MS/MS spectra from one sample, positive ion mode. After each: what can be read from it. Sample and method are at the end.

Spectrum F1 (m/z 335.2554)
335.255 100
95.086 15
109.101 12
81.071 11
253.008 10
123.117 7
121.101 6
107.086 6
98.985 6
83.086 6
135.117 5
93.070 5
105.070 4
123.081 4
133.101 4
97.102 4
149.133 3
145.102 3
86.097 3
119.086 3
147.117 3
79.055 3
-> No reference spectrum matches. No formula scored well. Low-mass fragments fit 135.117 C10H15+, 133.101 C10H13+, 123.117 C9H15+, 123.081 C8H11O+, 121.101 C9H13+, 119.086 C9H11+, 109.101 C8H13+, 107.086 C8H11+, 105.070 C8H9+, 97.102 C7H13+, 95.086 C7H11+, 93.070 C7H9+, 86.097 C5H12N+, 83.086 C6H11+, 81.071 C6H9+, 79.055 C6H7+. It comes off at 816 s.

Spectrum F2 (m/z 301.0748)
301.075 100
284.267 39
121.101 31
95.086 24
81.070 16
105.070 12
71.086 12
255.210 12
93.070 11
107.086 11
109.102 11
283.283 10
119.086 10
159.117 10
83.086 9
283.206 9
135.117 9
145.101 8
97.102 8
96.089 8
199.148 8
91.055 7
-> Tentative composition C14H13N4O2S+. This scan alone may not settle the call. It comes off at 820 s.

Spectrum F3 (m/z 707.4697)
125.096 100 C8H13O+
107.086 93 C8H11+
149.096 77 C10H13O+
167.107 70 C10H15O2+
265.180 57 C16H25O3+
95.086 40 C7H11+
121.102 33 C9H13+
109.102 31 C8H13+
123.081 31 C8H11O+
93.070 27 C7H9+
81.070 26 C6H9+
133.101 25 C10H13+
135.081 23 C9H11O+
159.117 23 C12H15+
137.096 19 C9H13O+
105.070 19 C8H9+
119.086 18 C9H11+
657.439 17 C39H61O8+
177.127 16 C12H17O+
109.065 15 C7H9O+
247.169 15 C16H23O2+
111.081 13 C7H11O+
-> The ion is C40H67O10+. It comes off at 821 s.
Chance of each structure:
Nigericin, COC1CC(CC2CCC(C)C(C(C)C(=O)O)O2)OC2(OC(C)(C3CCC(C)(C4OC(C5OC(O)(CO)C(C)CC5C)CC4C)O3)CC2C)C1C as [M+H-H2O]+: 0.30
COC1CC(CC2CCC(C)C(C(C)C(=O)O)O2)OC2(OC(C)(C3CCC(C)(C4OC(C5OC(C=O)C(C)CC5C)CC4C)O3)CC2C)C1C as [M+H]+: 0.14
Abierixin, COC1CC(CC(O)CCC(C)C=C(C)C(=O)O)OC2(OC(C)(C3CCC(C)(C4OC(C5OC(O)(CO)C(C)CC5C)CC4C)O3)CC2C)C1C as [M+H-H2O]+: 0.05
not listed: 0.51

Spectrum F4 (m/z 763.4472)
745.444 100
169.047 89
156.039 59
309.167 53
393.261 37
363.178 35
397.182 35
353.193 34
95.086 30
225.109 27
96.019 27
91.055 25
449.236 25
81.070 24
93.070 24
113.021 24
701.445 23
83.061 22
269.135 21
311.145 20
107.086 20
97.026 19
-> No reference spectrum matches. No formula scored well. Low-mass fragments fit 107.086 C8H11+, 95.086 C7H11+, 93.070 C7H9+, 91.055 C7H7+, 83.061 C4H7N2+, 81.070 C6H9+. It comes off at 822 s.

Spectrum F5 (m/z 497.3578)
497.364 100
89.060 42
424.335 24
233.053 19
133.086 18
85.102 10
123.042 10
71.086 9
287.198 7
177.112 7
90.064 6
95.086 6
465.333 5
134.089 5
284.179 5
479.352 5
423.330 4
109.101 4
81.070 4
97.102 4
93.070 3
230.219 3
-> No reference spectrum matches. No formula scored well. Precursor loses CH4O to 465.333. Low-mass fragments fit 133.086 C6H13O3+, 109.101 C8H13+, 97.102 C7H13+, 95.086 C7H11+, 93.070 C7H9+, 89.060 C4H9O2+, 85.102 C6H13+, 81.070 C6H9+, 71.086 C5H11+. It comes off at 826 s.

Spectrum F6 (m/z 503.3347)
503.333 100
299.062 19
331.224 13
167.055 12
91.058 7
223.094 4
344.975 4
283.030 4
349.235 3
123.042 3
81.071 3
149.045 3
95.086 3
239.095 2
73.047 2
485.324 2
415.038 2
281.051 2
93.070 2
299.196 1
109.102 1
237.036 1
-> Likely siloxane background ion. It comes off at 828 s.

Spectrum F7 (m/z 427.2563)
138.053 100
332.218 81 C15H30N3O5+
109.102 20 C8H13+
95.086 19 C7H11+
123.042 18 C5H5N3O+•
359.028 16
189.064 15
111.117 15 C8H15+
97.065 14 C6H9O+
139.055 14
70.065 13 C4H8N+
70.074 12
317.133 12
91.057 12
288.225 12
81.070 11 C6H9+
107.085 11 C8H11+
83.086 11 C6H11+
121.101 10 C9H13+
167.055 9 C5H11O6+
388.279 9
119.085 9 C9H11+
-> Tentative composition C20H35N4O6+. This spectrum alone may not be enough to confirm it. It comes off at 828 s.

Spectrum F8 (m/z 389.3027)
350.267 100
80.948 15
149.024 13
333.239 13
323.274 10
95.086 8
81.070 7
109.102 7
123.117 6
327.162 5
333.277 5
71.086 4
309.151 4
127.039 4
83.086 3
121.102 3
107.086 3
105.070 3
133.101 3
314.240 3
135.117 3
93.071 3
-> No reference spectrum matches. No formula scored well. Low-mass fragments fit 123.117 C9H15+, 109.102 C8H13+, 95.086 C7H11+, 81.070 C6H9+. It comes off at 831 s.

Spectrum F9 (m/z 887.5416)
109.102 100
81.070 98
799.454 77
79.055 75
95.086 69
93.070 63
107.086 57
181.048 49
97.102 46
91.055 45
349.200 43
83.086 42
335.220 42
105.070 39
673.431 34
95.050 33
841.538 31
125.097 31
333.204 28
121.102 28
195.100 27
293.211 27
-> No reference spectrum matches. No formula scored well. Precursor loses CH2O2 to 841.538. Low-mass fragments fit 125.097 C8H13O+, 121.102 C9H13+, 109.102 C8H13+, 107.086 C8H11+, 105.070 C8H9+, 97.102 C7H13+, 95.086 C7H11+, 95.050 C6H7O+, 93.070 C7H9+, 83.086 C6H11+, 81.070 C6H9+, 79.055 C6H7+. It comes off at 833 s.

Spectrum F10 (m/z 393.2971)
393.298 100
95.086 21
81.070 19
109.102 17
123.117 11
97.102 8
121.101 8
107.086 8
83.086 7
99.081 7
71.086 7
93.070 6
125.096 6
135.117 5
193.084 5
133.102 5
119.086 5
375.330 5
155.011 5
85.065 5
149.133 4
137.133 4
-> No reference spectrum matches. No formula scored well. Low-mass fragments fit 149.133 C11H17+, 137.133 C10H17+, 135.117 C10H15+, 133.102 C10H13+, 125.096 C8H13O+, 123.117 C9H15+, 121.101 C9H13+, 119.086 C9H11+, 109.102 C8H13+, 107.086 C8H11+, 99.081 C6H11O+, 97.102 C7H13+, 95.086 C7H11+, 93.070 C7H9+, 85.065 C5H9O+, 83.086 C6H11+, 81.070 C6H9+, 71.086 C5H11+. It comes off at 833 s.

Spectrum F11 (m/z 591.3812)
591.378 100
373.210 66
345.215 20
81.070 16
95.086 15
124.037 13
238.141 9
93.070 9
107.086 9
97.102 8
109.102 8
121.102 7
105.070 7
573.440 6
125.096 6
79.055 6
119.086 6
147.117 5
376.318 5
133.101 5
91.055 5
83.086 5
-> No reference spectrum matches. No formula scored well. Low-mass fragments fit 147.117 C11H15+, 133.101 C10H13+, 125.096 C8H13O+, 121.102 C9H13+, 119.086 C9H11+, 109.102 C8H13+, 107.086 C8H11+, 105.070 C8H9+, 97.102 C7H13+, 95.086 C7H11+, 93.070 C7H9+, 91.055 C7H7+, 83.086 C6H11+, 81.070 C6H9+, 79.055 C6H7+. It comes off at 836 s.

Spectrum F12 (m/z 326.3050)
326.305 100 C20H40NO2+ (precursor)
309.279 30 C20H37O2+
83.086 19 C6H11+
81.070 18 C6H9+
95.086 17 C7H11+
308.295 17 C20H38NO+
121.101 13 C9H13+
97.102 12 C7H13+
109.102 10 C8H13+
135.117 9 C10H15+
93.070 9 C7H9+
107.086 7 C8H11+
79.055 6 C6H7+
149.133 4 C11H17+
111.117 4 C8H15+
247.242 4 C18H31+
97.065 3 C6H9O+
71.086 3 C5H11+
265.252 3
85.102 2 C6H13+
111.081 2 C7H11O+
123.117 2 C9H15+
-> A weak lead: NAE 18:1, C20H39NO2, [M+H]+. It comes off at 838 s.

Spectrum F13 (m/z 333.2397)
81.071 100 C6H9+
95.086 99 C7H11+
89.060 68
109.101 55 C8H13+
93.070 41 C7H9+
121.101 33 C9H13+
83.086 33 C6H11+
107.086 29 C8H11+
71.086 27 C5H11+
123.117 27 C9H15+
85.102 24 C6H13+
79.055 23 C6H7+
97.102 18 C7H13+
149.133 17 C11H17+
135.117 17 C10H15+
317.285 16
133.086 15
133.102 14 C10H13+
277.143 13
91.921 13
195.123 13
137.133 13 C10H17+
-> Tentative composition C19H34NaO3+. Another ion of the same compound would help confirm this. It comes off at 840 s.

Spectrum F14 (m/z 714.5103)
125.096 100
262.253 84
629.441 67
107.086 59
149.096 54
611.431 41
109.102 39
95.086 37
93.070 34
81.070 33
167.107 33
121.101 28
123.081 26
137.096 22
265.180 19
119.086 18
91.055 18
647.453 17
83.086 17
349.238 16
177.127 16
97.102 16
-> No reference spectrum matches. No formula scored well. Low-mass fragments fit 149.096 C10H13O+, 137.096 C9H13O+, 125.096 C8H13O+, 123.081 C8H11O+, 121.101 C9H13+, 119.086 C9H11+, 109.102 C8H13+, 107.086 C8H11+, 97.102 C7H13+, 95.086 C7H11+, 93.070 C7H9+, 91.055 C7H7+, 83.086 C6H11+, 81.070 C6H9+. It comes off at 841 s.

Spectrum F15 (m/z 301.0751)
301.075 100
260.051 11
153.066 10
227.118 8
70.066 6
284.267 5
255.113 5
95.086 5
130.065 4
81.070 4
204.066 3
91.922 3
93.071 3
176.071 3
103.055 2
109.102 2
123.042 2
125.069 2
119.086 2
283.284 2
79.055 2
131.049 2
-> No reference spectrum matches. No formula scored well. Low-mass fragments fit 130.065 C9H8N+, 119.086 C9H11+, 109.102 C8H13+, 103.055 C8H7+, 95.086 C7H11+, 93.071 C7H9+, 81.070 C6H9+, 79.055 C6H7+, 70.066 C4H8N+. It comes off at 843 s.

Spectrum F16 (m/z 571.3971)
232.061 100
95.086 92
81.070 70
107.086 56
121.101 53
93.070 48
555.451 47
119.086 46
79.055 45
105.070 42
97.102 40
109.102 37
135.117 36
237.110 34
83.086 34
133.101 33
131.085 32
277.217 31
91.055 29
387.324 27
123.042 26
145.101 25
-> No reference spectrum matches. No formula scored well. Low-mass fragments fit 145.101 C11H13+, 135.117 C10H15+, 133.101 C10H13+, 131.085 C10H11+, 121.101 C9H13+, 119.086 C9H11+, 109.102 C8H13+, 107.086 C8H11+, 105.070 C8H9+, 97.102 C7H13+, 95.086 C7H11+, 93.070 C7H9+, 91.055 C7H7+, 83.086 C6H11+, 81.070 C6H9+, 79.055 C6H7+. It comes off at 851 s.

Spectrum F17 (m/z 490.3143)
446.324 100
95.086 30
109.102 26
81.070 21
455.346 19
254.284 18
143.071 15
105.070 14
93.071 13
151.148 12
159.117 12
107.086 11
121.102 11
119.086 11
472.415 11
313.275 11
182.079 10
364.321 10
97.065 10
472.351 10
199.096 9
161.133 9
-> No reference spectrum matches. No formula scored well. Precursor loses CO2 to 446.324. Low-mass fragments fit 161.133 C12H17+, 159.117 C12H15+, 151.148 C11H19+, 143.071 C7H11O3+, 121.102 C9H13+, 119.086 C9H11+, 109.102 C8H13+, 107.086 C8H11+, 105.070 C8H9+, 97.065 C6H9O+, 95.086 C7H11+, 93.071 C7H9+, 81.070 C6H9+. It comes off at 853 s.

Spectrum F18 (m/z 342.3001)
324.289 100 C20H38NO2+
100.040 40 C4H6NO2+
342.300 11 C20H40NO3+ (precursor)
72.045 8 C3H6NO+
71.086 8 C5H11+
242.284 7 C16H36N+
85.102 5 C6H13+
-> Likely 4-(hexadecylamino)-4-oxobutanoic acid, CCCCCCCCCCCCCCCCNC(=O)CCC(=O)O or a close isomer (C20H39NO3, [M+H]+). Likely class: Fatty Acyls. It comes off at 856 s.
Chance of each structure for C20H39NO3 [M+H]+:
4-(hexadecylamino)-4-oxobutanoic acid, CCCCCCCCCCCCCCCCNC(=O)CCC(=O)O: 0.72
not listed: 0.28

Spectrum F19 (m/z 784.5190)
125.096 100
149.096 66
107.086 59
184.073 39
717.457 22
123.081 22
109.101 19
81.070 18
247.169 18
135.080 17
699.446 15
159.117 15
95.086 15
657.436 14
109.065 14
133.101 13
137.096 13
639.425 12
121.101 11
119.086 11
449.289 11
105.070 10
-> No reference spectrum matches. No formula scored well. Low-mass fragments fit 159.117 C12H15+, 149.096 C10H13O+, 137.096 C9H13O+, 135.080 C9H11O+, 133.101 C10H13+, 125.096 C8H13O+, 123.081 C8H11O+, 121.101 C9H13+, 119.086 C9H11+, 109.101 C8H13+, 109.065 C7H9O+, 107.086 C8H11+, 105.070 C8H9+, 95.086 C7H11+, 81.070 C6H9+. It comes off at 858 s.

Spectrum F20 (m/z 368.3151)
350.305 100 C22H40NO2+
100.040 35 C4H6NO2+
368.316 15 C22H42NO3+ (precursor)
83.086 13 C6H11+
268.300 10 C18H38N+
97.102 9 C7H13+
72.045 6 C3H6NO+
71.086 3
332.295 3
111.117 3
95.086 2
101.024 2
81.070 2
85.102 2
-> Likely 4-[[(Z)-octadec-9-enyl]amino]-4-oxobutanoic acid, CCCCCCCCC=CCCCCCCCCNC(=O)CCC(=O)O or a close isomer (C22H41NO3, [M+H]+). Likely class: Fatty Acyls. It comes off at 858 s.
Chance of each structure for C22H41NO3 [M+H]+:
4-[[(Z)-octadec-9-enyl]amino]-4-oxobutanoic acid, CCCCCCCCC=CCCCCCCCCNC(=O)CCC(=O)O: 0.72
not listed: 0.28

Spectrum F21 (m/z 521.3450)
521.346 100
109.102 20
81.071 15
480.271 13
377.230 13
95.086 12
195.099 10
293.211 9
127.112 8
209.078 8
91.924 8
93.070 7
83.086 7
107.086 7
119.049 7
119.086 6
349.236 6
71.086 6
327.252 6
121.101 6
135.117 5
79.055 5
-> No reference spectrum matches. No formula scored well. Low-mass fragments fit 135.117 C10H15+, 127.112 C8H15O+, 121.101 C9H13+, 119.086 C9H11+, 109.102 C8H13+, 107.086 C8H11+, 95.086 C7H11+, 93.070 C7H9+, 83.086 C6H11+, 81.071 C6H9+, 79.055 C6H7+, 71.086 C5H11+. It comes off at 861 s.

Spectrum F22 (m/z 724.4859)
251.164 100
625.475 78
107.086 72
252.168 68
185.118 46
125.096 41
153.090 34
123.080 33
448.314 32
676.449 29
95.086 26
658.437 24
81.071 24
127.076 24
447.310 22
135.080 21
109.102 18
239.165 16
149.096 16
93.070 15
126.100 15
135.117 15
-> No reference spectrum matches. No formula scored well. Low-mass fragments fit 149.096 C10H13O+, 135.117 C10H15+, 135.080 C9H11O+, 127.076 C7H11O2+, 125.096 C8H13O+, 123.080 C8H11O+, 109.102 C8H13+, 107.086 C8H11+, 95.086 C7H11+, 93.070 C7H9+, 81.071 C6H9+. It comes off at 864 s.

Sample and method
Organism: Streptomyces clavuligerus
Acquired on: Q Exactive
This injection: extract: methanol; genotype: nocE overexpression
Dataset: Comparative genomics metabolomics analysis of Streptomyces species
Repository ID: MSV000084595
